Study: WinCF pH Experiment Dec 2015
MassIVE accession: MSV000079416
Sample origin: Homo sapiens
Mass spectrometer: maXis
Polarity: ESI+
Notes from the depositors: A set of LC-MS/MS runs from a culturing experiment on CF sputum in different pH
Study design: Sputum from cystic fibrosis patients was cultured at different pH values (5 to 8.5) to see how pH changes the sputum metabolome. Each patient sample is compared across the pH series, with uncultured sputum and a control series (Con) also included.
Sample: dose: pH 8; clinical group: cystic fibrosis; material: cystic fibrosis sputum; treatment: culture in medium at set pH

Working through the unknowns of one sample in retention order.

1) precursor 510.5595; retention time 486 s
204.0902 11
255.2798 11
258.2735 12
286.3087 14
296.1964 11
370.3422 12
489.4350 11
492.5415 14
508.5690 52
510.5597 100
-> Tentative composition C34H72NO+. This scan alone may not settle the call.

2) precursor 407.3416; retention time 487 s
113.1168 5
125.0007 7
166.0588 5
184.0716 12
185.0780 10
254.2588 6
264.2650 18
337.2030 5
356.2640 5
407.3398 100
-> No formula scored well. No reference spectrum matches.

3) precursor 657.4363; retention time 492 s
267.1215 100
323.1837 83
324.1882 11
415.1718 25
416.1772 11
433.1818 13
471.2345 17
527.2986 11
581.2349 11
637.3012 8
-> [M+H]+ of C39H60O8; best candidate, uncertain: CC(C)(C)c1cc(CCC(=O)OCC(CO)(CO)COC(=O)CCc2cc(C(C)(C)C)c(O)c(C(C)(C)C)c2)cc(C(C)(C)C)c1O. Class: Benzene and substituted derivatives.
Structure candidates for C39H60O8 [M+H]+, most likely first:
- CC(C)(C)c1cc(CCC(=O)OCC(CO)(CO)COC(=O)CCc2cc(C(C)(C)C)c(O)c(C(C)(C)C)c2)cc(C(C)(C)C)c1O: 60%
- CC(C)(C)c1cc(CCC(=O)OCC(C)(COC(=O)CCc2cc(C(C)(C)C)c(O)c(C(C)(C)C)c2)C(O)O)cc(C(C)(C)C)c1O: 7%
- other: 33%

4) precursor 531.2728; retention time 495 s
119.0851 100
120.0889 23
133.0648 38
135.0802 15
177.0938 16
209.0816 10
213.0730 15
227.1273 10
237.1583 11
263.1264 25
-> Small ions: 119.0851 C9H11+. No formula scored well. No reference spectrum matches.

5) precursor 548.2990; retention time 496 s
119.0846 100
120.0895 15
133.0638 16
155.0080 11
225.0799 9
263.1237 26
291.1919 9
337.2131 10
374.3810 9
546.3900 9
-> Small ions: 119.0846 C9H11+. No formula scored well. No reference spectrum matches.

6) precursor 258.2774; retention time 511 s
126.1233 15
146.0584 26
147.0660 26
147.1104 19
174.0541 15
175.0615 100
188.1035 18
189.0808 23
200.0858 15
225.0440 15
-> Tentative composition C16H36NO+. Some main peaks are unassigned, so the spectrum may be mixed.

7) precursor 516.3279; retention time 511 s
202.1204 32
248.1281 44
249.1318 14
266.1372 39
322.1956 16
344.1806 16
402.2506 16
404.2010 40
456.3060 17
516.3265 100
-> Mass differences fit C2H4O2 to 456.3060. Likely formula C28H47NO6 ([M+Na]+, ion C28H47NNaO6+). This scan alone may not settle the call.

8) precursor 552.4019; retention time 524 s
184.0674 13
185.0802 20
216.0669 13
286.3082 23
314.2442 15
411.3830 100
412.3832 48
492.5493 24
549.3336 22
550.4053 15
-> Mass differences fit C2H8NO4P to 411.3830. Tentative composition C28H59NO7P+. This scan alone may not settle the call.

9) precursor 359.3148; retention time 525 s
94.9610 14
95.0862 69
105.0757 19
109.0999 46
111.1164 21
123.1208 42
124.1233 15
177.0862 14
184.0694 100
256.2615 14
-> Small ions: 111.1164 C8H15+, 95.0862 C7H11+. No formula scored well. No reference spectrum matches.

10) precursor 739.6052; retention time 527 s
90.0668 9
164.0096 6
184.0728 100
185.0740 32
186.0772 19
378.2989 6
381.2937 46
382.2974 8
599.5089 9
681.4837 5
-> Tentatively the lipid SM 38:2;O2 (C43H85N2O6P, [M+H-H2O]+).

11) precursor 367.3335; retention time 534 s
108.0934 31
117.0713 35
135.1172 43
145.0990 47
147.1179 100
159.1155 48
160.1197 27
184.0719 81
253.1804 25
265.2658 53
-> Small ions: 135.1172 C10H15+. No formula scored well. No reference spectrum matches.

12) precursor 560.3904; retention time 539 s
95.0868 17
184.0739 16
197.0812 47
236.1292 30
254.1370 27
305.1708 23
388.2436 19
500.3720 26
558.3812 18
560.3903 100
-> Mass differences fit C2H4O2 to 500.3720. No formula scored well. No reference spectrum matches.

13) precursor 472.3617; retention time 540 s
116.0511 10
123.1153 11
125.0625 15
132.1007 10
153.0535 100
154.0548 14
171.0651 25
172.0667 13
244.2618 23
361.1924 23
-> No formula scored well. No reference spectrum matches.

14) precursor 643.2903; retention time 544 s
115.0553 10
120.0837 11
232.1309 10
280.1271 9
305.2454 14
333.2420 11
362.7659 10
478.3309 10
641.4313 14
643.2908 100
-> Tentative composition C33H50NaO7P2+. Another ion of the same compound would help confirm this.

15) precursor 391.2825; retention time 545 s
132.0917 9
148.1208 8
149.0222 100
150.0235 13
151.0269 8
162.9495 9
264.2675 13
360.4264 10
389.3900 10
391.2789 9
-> Likely formula C24H38O4 ([M+H]+, ion C24H39O4+). Class: Benzene and substituted derivatives.
Structure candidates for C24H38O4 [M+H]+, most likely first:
- Dioctyl Phthalate, CCCCCCCCOC(=O)c1ccccc1C(=O)OCCCCCCCC: 6%
- 2-O-octan-3-yl 1-O-octyl benzene-1,2-dicarboxylate, CCCCCCCCOC(=O)c1ccccc1C(=O)OC(CC)CCCCC: 3%
- Di-n-2-propylpentylphthalate, CCCC(CCC)COC(=O)c1ccccc1C(=O)OCC(CCC)CCC: 3%
- other: 88%

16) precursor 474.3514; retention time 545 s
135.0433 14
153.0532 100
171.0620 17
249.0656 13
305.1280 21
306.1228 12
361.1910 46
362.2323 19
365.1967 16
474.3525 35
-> Tentative composition C29H48NO4+. This scan alone may not settle the call.

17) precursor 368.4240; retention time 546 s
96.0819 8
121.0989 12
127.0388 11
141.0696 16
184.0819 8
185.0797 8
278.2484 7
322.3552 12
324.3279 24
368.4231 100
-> Tentative composition C25H54N+. This scan alone may not settle the call.

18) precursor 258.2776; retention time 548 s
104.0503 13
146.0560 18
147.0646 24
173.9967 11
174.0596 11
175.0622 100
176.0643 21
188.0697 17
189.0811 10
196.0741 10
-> Tentative composition C16H36NO+. Some main peaks are unassigned, so the spectrum may be mixed.

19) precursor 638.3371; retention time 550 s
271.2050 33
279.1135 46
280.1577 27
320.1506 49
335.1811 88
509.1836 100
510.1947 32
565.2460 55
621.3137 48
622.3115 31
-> Mass differences fit NH3 to 621.3137. No formula scored well. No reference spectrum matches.

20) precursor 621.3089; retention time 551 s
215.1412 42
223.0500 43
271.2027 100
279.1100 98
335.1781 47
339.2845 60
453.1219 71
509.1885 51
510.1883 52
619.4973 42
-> Tentative composition C33H51O7P2+. This scan alone may not settle the call.
Structure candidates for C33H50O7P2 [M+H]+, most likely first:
- CC(C)(C)c1ccc(OP2OCC3(CO2)COP(=O)(Oc2ccc(C(C)(C)C)cc2C(C)(C)C)OC3)c(C(C)(C)C)c1: 18%
- other: 82%

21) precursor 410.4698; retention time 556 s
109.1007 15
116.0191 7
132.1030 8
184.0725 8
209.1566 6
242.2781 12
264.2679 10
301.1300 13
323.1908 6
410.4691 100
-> Small ions: 109.1007 C8H13+. No formula scored well. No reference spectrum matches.

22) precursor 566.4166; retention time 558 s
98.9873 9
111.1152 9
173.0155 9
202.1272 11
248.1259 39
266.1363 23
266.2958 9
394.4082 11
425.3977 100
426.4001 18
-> Mass differences fit C2H8NO4P to 425.3977. Tentative composition C29H61NO7P+. Class: Glycerophospholipids.

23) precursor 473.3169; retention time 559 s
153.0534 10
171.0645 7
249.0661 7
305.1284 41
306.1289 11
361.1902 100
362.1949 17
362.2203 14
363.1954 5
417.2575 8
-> Tentative composition C29H46O3P+. Class: Benzene and substituted derivatives. This scan alone may not settle the call.
Structure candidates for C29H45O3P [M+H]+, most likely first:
- bis(2,4-ditert-butylphenyl) methyl phosphite, COP(Oc1ccc(C(C)(C)C)cc1C(C)(C)C)Oc1ccc(C(C)(C)C)cc1C(C)(C)C: 19%
- CC(C)(C)c1ccc(OP(C)(=O)Oc2ccc(C(C)(C)C)cc2C(C)(C)C)c(C(C)(C)C)c1: 10%
- other: 71%

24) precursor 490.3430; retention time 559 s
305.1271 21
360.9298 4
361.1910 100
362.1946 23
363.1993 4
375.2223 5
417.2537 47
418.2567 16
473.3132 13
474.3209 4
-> Tentative composition C29H49NO3P+.
Structure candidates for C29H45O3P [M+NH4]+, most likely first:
- CC(C)(C)c1ccc(OP(C)(=O)Oc2ccc(C(C)(C)C)cc2C(C)(C)C)c(C(C)(C)C)c1: 24%
- bis(2,4-ditert-butylphenyl) methyl phosphite, COP(Oc1ccc(C(C)(C)C)cc1C(C)(C)C)Oc1ccc(C(C)(C)C)cc1C(C)(C)C: 7%
- other: 69%

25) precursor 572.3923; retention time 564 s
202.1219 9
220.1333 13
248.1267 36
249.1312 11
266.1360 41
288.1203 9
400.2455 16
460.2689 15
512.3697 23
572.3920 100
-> Tentative composition C32H55NNaO6+.

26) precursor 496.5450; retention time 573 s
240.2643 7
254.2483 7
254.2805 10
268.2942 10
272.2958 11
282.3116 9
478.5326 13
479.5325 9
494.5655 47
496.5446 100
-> No formula scored well. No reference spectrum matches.

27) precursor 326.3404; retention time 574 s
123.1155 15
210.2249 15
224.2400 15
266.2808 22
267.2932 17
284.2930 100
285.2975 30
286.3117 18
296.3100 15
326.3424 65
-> Mass differences fit C3H6 to 284.2930. Tentative composition C21H44NO+.

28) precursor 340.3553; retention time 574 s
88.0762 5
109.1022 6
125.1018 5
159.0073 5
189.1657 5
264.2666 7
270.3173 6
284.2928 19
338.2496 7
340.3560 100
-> Mass differences fit C4H8 to 284.2928. Tentative composition C22H46NO+.

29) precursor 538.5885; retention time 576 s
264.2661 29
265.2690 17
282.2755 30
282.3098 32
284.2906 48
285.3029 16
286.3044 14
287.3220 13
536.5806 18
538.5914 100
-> Tentative composition C36H76NO+.

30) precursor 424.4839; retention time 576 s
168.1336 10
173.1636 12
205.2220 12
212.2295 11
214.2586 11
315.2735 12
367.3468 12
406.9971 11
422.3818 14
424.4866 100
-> Tentative composition C29H62N+. This scan alone may not settle the call. Some main peaks are unassigned, so the spectrum may be mixed.
